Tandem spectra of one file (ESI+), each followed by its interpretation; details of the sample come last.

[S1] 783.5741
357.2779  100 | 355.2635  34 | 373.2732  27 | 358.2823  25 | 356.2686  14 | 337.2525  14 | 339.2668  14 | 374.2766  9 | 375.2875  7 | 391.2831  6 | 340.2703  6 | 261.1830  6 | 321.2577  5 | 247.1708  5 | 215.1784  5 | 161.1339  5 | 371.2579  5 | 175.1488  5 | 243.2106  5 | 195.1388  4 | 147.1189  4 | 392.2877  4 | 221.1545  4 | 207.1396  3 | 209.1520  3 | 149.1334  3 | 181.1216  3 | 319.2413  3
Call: [M+H]+ of C48H78O8; a weak lead is CC(CCC(=O)O)C1CCC2C3C(O)CC4CC(OC(=O)CCC(C)C5CCC6C7C(O)CC8CC(O)CCC8(C)C7CC(O)C56C)CCC4(C)C3CCC12C or something close to it. tR 2.9 min.
Chance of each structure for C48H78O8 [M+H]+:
0.38 CC(CCC(=O)O)C1CCC2C3C(O)CC4CC(OC(=O)CCC(C)C5CCC6C7C(O)CC8CC(O)CCC8(C)C7CC(O)C56C)CCC4(C)C3CCC12C
0.10 CC(CCC(=O)OC1CCC2(C)C(C1)CC(O)C1C2CC(O)C2(C)C(C(C)CCC(=O)O)CCC12)C1CCC2C3CCC4CC(O)CCC4(C)C3CC(O)C12C
0.07 CC(CCC(=O)OC1CCC2(C)C(C1)CC(O)C1C2CC(O)C2(C)C(C(C)CCC(=O)O)CCC12)C1CCC2C3C(O)CC4CC(O)CCC4(C)C3CCC12C
0.45 not listed
Peak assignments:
m/z 391.2831 C24H39O4+
m/z 373.2732 C24H37O3+
m/z 371.2579 C24H35O3+
m/z 357.2779 C24H37O2+
m/z 355.2635 C24H35O2+
m/z 339.2668 C24H35O+
m/z 337.2525 C24H33O+
m/z 321.2577 C24H33+
m/z 247.1708 C16H23O2+
m/z 243.2106 C18H27+
m/z 215.1784 C16H23+
m/z 195.1388 C12H19O2+
m/z 175.1488 C13H19+
m/z 161.1339 C12H17+

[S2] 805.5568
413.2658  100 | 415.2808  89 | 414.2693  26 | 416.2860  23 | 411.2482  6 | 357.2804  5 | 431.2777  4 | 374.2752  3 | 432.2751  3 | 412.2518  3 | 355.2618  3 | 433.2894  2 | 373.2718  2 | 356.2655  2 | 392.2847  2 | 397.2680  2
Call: [M+Na]+ of C48H78O8; a weak lead is CC(CCC(=O)O)C1CCC2C3C(O)CC4CC(OC(=O)CCC(C)C5CCC6C7C(O)CC8CC(O)CCC8(C)C7CC(O)C56C)CCC4(C)C3CCC12C or something close to it. This ion alone may not settle the call. tR 2.9 min.
Peak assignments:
m/z 415.2808 C24H40NaO4+
m/z 413.2658 C24H38NaO4+
m/z 357.2804 C24H37O2+

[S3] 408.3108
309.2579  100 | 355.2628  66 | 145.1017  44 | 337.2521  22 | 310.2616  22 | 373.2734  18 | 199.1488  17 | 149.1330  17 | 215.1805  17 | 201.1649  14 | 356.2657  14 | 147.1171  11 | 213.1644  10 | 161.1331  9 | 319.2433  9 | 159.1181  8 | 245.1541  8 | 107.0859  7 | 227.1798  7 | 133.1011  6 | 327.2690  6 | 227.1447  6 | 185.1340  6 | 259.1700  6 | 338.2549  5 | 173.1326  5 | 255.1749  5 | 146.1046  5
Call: [M+NH4]+ of C24H38O4; best candidate, uncertain: 12-Ketolithocholic acid, CC(CCC(=O)O)C1CCC2C3CCC4CC(O)CCC4(C)C3CC(=O)C12C. Class: Steroids and steroid derivatives. tR 2.9 min.
Chance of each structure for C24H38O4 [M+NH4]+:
0.57 12-Ketolithocholic acid, CC(CCC(=O)O)C1CCC2C3CCC4CC(O)CCC4(C)C3CC(=O)C12C
0.07 7beta-Hydroxy-12-oxo-5beta-cholan-24-oic Acid, CC(CCC(=O)O)C1CCC2C3C(O)CC4CCCCC4(C)C3CC(=O)C12C
0.06 3a,7k-chenodeoxy-cholic-acid, CC(CCC(=O)O)C1CCC2C3C(=O)CC4CC(O)CCC4(C)C3CCC12C
0.30 not listed
Peak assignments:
m/z 373.2734 C24H37O3+ loss of H2O + NH3
m/z 355.2628 C24H35O2+ loss of 2 H2O + NH3
m/z 337.2521 C24H33O+ loss of H9NO3
m/z 327.2690 C23H35O+ loss of CH7NO3
m/z 319.2433 C24H31+ loss of H11NO4
m/z 309.2579 C23H33+ loss of CH9NO4
m/z 215.1805 C16H23+
m/z 213.1644 C16H21+
m/z 201.1649 C15H21+
m/z 199.1488 C15H19+
m/z 185.1340 C14H17+
m/z 173.1326 C13H17+
m/z 161.1331 C12H17+
m/z 159.1181 C12H15+
m/z 149.1330 C11H17+
m/z 147.1171 C11H15+
m/z 145.1017 C11H13+
m/z 133.1011 C10H13+
m/z 107.0859 C8H11+

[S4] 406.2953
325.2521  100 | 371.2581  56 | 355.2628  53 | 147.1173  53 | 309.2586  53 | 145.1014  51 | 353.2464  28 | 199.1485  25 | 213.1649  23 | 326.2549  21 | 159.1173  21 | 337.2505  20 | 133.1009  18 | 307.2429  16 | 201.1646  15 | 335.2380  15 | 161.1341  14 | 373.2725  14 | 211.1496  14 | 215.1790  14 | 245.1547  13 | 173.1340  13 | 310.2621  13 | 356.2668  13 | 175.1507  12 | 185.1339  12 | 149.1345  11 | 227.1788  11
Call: Likely formula C24H36O4 ([M+NH4]+, ion C24H40NO4+). Class: Steroids and steroid derivatives. tR 3.0 min.
Chance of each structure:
0.49 3,12-Diketocholanic acid, CC(CCC(=O)O)C1CCC2C3CCC4CC(=O)CCC4(C)C3CC(=O)C12C as [M+NH4]+
0.04 CC(CCC(N)=O)C1CCC2C3C(O)CC4CC(O)CCC4(C)C3CC(=O)C12C as [M+H]+
0.03 7,12-Dioxo-5beta-cholan-24-oic acid, CC(CCC(=O)O)C1CCC2C3C(=O)CC4CCCCC4(C)C3CC(=O)C12C as [M+NH4]+
0.44 not listed
Peak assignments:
m/z 371.2581 C24H35O3+ loss of H2O + NH3
m/z 353.2464 C24H33O2+ loss of 2 H2O + NH3
m/z 335.2380 C24H31O+ loss of H9NO3
m/z 325.2521 C23H33O+ loss of CH7NO3
m/z 309.2586 C23H33+ loss of CH7NO4
m/z 307.2429 C23H31+ loss of CH9NO4
m/z 245.1547 C16H21O2+
m/z 227.1788 C17H23+
m/z 215.1790 C16H23+
m/z 213.1649 C16H21+
m/z 211.1496 C16H19+
m/z 201.1646 C15H21+
m/z 199.1485 C15H19+
m/z 185.1339 C14H17+
m/z 173.1340 C13H17+
m/z 159.1173 C12H15+
m/z 147.1173 C11H15+
m/z 145.1014 C11H13+
m/z 133.1009 C10H13+

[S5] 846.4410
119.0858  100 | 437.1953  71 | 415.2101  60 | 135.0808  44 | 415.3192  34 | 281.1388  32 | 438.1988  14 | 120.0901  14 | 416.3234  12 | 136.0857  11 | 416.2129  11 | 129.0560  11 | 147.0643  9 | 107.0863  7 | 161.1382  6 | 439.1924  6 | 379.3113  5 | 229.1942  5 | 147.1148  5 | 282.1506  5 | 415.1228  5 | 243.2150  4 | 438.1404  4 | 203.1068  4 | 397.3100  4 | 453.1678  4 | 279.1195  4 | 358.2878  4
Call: Ion formula probably C48H64NO12+. This ion alone may not settle the call. tR 3.1 min.
Peak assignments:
m/z 439.1924 C29H27O4+
m/z 438.1404 C20H24NO10+
m/z 437.1953 C26H29O6+
m/z 415.3192 C27H43O3+
m/z 415.2101 C24H31O6+
m/z 415.1228 C18H23O11+
m/z 397.3100 C27H41O2+
m/z 282.1506 C18H20NO2+
m/z 281.1388 C15H21O5+
m/z 279.1195 C22H15+
m/z 229.1942 C17H25+
m/z 203.1068 C13H15O2+
m/z 135.0808 C9H11O+
m/z 129.0560 C6H9O3+
m/z 119.0858 C9H11+
m/z 107.0863 C8H11+

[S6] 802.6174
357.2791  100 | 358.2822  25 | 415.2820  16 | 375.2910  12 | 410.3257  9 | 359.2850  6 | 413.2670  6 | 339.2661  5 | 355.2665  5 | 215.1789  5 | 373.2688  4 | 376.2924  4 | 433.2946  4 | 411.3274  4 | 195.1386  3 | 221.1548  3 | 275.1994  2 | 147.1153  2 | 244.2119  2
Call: [2M+NH4]+ of C24H40O4; a weak lead is Deoxycholic acid, CC(CCC(=O)O)C1CCC2C3CCC4CC(O)CCC4(C)C3CC(O)C12C or something close to it. Class: Steroids and steroid derivatives. This ion alone may not settle the call. tR 3.2 min.
Peak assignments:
m/z 433.2946 C26H41O5+
m/z 413.2670 C26H37O4+
m/z 410.3257 C24H44NO4+
m/z 375.2910 C24H39O3+
m/z 357.2791 C24H37O2+
m/z 355.2665 C24H35O2+
m/z 215.1789 C16H23+

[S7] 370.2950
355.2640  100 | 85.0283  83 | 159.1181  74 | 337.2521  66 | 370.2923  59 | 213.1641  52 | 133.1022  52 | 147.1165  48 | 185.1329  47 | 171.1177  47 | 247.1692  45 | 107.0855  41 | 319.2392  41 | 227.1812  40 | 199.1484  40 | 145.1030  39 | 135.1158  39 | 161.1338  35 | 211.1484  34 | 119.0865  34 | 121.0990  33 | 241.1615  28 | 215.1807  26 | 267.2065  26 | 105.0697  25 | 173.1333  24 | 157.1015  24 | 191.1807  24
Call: By mass alone: 161.1338 C12H17+, 159.1181 C12H15+, 157.1015 C12H13+, 133.1022 C10H13+, 119.0865 C9H11+, 107.0855 C8H11+, 105.0697 C8H9+, 85.0283 C4H5O2+. tR 3.3 min.

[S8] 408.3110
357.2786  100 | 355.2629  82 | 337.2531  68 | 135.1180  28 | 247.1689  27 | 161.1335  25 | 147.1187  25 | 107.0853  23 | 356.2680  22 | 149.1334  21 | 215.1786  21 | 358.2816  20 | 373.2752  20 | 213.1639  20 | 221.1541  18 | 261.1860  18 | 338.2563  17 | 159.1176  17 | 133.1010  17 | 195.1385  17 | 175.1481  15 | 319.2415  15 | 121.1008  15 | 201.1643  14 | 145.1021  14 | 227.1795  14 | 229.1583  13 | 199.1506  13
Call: Composition C24H42NO4+; not identified further. Class: Steroids and steroid derivatives. tR 3.3 min.
Peak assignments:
m/z 373.2752 C24H37O3+ loss of H2O + NH3
m/z 355.2629 C24H35O2+ loss of 2 H2O + NH3
m/z 337.2531 C24H33O+ loss of H9NO3
m/z 319.2415 C24H31+ loss of H11NO4
m/z 261.1860 C17H25O2+
m/z 247.1689 C16H23O2+
m/z 221.1541 C14H21O2+
m/z 215.1786 C16H23+
m/z 213.1639 C16H21+
m/z 201.1643 C15H21+
m/z 195.1385 C12H19O2+
m/z 175.1481 C13H19+
m/z 161.1335 C12H17+
m/z 159.1176 C12H15+
m/z 149.1334 C11H17+
m/z 145.1021 C11H13+
m/z 135.1180 C10H15+
m/z 133.1010 C10H13+
m/z 121.1008 C9H13+
m/z 107.0853 C8H11+

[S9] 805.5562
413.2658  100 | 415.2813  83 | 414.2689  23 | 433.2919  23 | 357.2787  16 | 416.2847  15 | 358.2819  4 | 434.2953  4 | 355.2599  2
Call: Ion formula probably C48H78NaO8+. This ion alone may not settle the call. tR 3.3 min.
Peak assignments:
m/z 415.2813 C24H40NaO4+
m/z 413.2658 C24H38NaO4+

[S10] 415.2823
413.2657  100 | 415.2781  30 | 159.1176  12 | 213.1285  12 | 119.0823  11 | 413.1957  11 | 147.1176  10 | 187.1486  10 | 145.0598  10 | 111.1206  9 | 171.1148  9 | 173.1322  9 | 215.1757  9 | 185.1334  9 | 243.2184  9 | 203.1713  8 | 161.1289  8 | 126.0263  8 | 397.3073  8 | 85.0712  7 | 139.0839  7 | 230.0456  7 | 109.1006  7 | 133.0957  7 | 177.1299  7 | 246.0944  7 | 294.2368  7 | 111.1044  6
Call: Ion formula probably C24H40NaO4+. This scan alone may not settle the call. tR 3.4 min.

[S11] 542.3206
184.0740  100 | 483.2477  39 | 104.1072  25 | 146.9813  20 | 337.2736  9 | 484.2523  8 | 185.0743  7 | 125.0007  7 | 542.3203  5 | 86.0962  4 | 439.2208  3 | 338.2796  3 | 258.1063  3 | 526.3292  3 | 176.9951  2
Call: Ion formula probably C26H50NNaO7P+. Class: Glycerophospholipids. tR 3.4 min.
Peak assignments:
m/z 542.3203 C26H50NNaO7P+ precursor
m/z 483.2477 C23H41NaO7P+ loss of C3H9N
m/z 146.9813 C2H5NaO4P+
m/z 104.1072 C5H14NO+

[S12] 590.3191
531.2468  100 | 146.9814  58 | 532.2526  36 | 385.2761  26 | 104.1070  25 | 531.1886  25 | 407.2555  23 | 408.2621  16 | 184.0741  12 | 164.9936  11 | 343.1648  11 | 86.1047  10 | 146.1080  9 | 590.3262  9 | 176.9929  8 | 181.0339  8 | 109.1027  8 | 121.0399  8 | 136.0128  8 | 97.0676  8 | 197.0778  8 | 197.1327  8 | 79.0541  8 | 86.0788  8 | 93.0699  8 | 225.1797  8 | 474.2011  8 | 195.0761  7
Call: A weak lead: LPC 22:6, C30H50NO7P, [M+Na]+. tR 3.4 min.
Peak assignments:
m/z 590.3262 C30H50NNaO7P+ precursor
m/z 531.2468 C27H41NaO7P+ loss of C3H9N
m/z 474.2011 C23H34NNaO6P+
m/z 408.2621 C21H40NNaO3P+
m/z 385.2761 C25H37O3+
m/z 343.1648 C15H29NaO5P+
m/z 197.1327 C15H17+
m/z 197.0778 C8H14NaO4+
m/z 176.9929 C3H7NaO5P+
m/z 164.9936 C2H7NaO5P+
m/z 146.9814 C2H5NaO4P+
m/z 136.0128 CH8NNaO3P+
m/z 104.1070 C5H14NO+
m/z 93.0699 C7H9+
m/z 79.0541 C6H7+

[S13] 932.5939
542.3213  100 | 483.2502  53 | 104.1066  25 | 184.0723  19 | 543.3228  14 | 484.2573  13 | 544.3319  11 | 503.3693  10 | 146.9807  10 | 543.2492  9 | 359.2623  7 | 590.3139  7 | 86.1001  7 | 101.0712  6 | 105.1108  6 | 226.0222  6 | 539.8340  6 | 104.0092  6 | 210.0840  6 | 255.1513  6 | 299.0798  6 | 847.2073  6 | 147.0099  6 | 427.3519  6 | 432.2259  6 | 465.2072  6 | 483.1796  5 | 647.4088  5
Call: By mass alone: 104.1066 C5H14NO+, 101.0712 C4H9N2O+. tR 3.4 min.

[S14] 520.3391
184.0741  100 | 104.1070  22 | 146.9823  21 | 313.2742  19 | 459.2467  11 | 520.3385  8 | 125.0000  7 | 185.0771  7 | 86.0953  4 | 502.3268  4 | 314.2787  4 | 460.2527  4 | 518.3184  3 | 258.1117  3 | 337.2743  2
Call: A weak lead: LPC 18:2, C26H50NO7P, [M+H]+. tR 3.5 min.
Peak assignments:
m/z 520.3385 C26H51NO7P+ precursor
m/z 313.2742 C19H37O3+
m/z 184.0741 C5H15NO4P+
m/z 125.0000 C2H6O4P+
m/z 104.1070 C5H14NO+

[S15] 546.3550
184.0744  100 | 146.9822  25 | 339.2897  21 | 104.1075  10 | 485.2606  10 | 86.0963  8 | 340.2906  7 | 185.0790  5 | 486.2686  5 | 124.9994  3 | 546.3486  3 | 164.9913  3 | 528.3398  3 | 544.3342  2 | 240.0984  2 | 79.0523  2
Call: A weak lead: LPC 20:3, C28H52NO7P, [M+H]+. tR 3.6 min.
Peak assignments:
m/z 339.2897 C21H39O3+
m/z 184.0744 C5H15NO4P+
m/z 104.1075 C5H14NO+
m/z 86.0963 C5H12N+

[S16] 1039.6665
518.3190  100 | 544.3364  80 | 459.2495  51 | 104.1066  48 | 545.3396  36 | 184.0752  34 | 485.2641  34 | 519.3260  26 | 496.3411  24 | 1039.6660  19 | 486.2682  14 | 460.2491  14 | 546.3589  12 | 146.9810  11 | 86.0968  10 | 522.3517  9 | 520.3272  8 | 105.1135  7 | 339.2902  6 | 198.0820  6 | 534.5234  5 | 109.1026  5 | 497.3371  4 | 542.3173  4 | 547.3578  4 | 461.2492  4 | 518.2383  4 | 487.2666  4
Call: Probably LPC 18:2, C26H50NO7P, as [2M+H]+. This ion alone may not settle the call. tR 3.7 min.
Peak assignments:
m/z 1039.6660 C52H101N2O14P2+ precursor
m/z 339.2902 C21H39O3+
m/z 184.0752 C12H10NO+
m/z 146.9810 C3HNO6+•
m/z 109.1026 C8H13+
m/z 104.1066 C5H14NO+
m/z 86.0968 C5H12N+

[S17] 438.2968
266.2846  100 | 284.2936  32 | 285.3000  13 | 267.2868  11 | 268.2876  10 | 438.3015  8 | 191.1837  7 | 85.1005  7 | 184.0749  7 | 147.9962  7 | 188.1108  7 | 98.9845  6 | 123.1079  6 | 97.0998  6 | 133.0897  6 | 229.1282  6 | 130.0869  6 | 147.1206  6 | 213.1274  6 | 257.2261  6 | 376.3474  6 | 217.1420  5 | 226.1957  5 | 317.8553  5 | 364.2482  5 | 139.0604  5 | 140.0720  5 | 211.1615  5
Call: A weak lead: LPE O-16:1, C21H44NO6P, [M+H]+. tR 3.7 min.
Peak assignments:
m/z 438.3015 C21H45NO6P+ precursor
m/z 284.2936 C18H38NO+
m/z 266.2846 C18H36N+
m/z 257.2261 C19H29+
m/z 213.1274 C15H17O+
m/z 140.0720 C7H10NO2+
m/z 130.0869 C6H12NO2+
m/z 98.9845 H4O4P+
m/z 85.1005 C6H13+

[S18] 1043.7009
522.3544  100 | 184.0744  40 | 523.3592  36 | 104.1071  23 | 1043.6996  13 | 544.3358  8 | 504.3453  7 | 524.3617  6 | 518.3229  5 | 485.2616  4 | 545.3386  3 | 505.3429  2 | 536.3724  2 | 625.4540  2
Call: Composition C52H105N2O14P2+; not identified further. Much of the strong signal is not assigned to this ion. tR 3.8 min.

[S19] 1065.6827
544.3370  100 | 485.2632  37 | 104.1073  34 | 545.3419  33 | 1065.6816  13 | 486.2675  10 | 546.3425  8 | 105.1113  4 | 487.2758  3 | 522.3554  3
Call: Composition C52H104N2NaO14P2+; not identified further. Much of the strong signal is not assigned to this ion. tR 3.8 min.

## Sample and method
Source: Mus musculus
Acquired on: impact
Genotype: ApoE knockout
Material: feces
Study: ApoE-Knockout Mice Hypoxia Antibiotics
